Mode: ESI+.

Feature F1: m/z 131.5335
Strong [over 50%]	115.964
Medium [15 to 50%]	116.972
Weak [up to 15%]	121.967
Reads as inorganic or metal-containing ion. tR 9.6 min.

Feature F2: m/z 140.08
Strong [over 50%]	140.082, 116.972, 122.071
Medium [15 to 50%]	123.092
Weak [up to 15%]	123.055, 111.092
Low-mass fragments fit 123.055 C6H7N2O+, 122.071 C6H8N3+. No confident formula. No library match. tR 9.7 min.

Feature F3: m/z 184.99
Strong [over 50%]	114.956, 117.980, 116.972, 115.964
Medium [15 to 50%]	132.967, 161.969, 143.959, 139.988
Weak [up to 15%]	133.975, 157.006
Reads as inorganic or metal-containing ion. tR 9.7 min.

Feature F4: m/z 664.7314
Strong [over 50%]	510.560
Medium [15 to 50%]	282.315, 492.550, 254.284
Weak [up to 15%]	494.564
No confident formula. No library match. tR 9.7 min.

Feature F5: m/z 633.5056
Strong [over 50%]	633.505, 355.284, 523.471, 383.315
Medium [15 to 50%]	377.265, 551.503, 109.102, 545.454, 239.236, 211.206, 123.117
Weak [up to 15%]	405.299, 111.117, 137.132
Low-mass fragments fit 137.132 C10H17+, 123.117 C9H15+, 111.117 C8H15+, 109.102 C8H13+. No confident formula. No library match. tR 9.7 min.

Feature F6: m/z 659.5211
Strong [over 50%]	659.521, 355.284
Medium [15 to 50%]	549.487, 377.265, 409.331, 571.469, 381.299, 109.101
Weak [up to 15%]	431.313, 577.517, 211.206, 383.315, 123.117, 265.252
Low-mass fragments fit 123.117 C9H15+, 109.101 C8H13+. No confident formula. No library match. tR 9.7 min.

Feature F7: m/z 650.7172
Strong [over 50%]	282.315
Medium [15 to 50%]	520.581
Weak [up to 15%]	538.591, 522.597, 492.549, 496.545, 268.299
No confident formula. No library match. tR 9.7 min.

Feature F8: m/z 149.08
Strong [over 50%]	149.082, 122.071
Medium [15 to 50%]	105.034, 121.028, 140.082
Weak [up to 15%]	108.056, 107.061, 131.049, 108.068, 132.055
Low-mass fragments fit 132.055 C7H6N3+. No confident formula. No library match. tR 9.7 min.

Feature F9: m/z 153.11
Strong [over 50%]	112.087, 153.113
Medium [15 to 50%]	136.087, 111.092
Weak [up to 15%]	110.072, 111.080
No confident formula. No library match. tR 9.7 min.

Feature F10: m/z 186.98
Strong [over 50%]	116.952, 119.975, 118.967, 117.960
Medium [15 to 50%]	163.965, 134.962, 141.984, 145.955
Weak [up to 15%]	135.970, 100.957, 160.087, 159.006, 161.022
Reads as inorganic or metal-containing ion. tR 9.7 min.

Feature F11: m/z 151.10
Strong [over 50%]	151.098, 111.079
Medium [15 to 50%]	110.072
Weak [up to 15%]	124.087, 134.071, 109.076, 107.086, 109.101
Low-mass fragments fit 109.076 C6H9N2+, 107.086 C8H11+. No confident formula. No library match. tR 9.7 min.

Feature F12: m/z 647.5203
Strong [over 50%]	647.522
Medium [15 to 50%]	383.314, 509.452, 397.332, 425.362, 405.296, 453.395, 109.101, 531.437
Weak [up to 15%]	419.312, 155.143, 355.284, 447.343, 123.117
Low-mass fragments fit 155.143 C10H19O+, 123.117 C9H15+, 109.101 C8H13+. No confident formula. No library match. tR 9.7 min.

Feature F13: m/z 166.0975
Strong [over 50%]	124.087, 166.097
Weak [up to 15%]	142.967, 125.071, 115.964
Low-mass fragments fit 125.071 C6H9N2O+, 124.087 C6H10N3+. No confident formula. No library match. tR 9.7 min.

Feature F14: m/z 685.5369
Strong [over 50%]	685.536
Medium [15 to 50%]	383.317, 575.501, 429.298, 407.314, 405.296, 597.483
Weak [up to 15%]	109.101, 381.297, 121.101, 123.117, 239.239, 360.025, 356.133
Low-mass fragments fit 123.117 C9H15+, 121.101 C9H13+, 109.101 C8H13+. No confident formula. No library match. tR 9.8 min.

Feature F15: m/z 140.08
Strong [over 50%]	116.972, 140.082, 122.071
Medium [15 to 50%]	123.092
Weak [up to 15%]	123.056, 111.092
Low-mass fragments fit 122.071 C6H8N3+. No confident formula. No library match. tR 9.8 min.

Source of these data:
The study covers: Homo sapiens, Felis catus
MS platform: qExactive
Preparation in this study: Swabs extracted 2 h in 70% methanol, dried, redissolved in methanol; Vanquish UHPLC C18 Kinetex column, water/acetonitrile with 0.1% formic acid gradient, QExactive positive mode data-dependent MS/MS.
Extract: 70% methanol swab extract
Method: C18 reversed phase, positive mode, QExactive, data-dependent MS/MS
Project: Fermentation Festival Samples GNPS
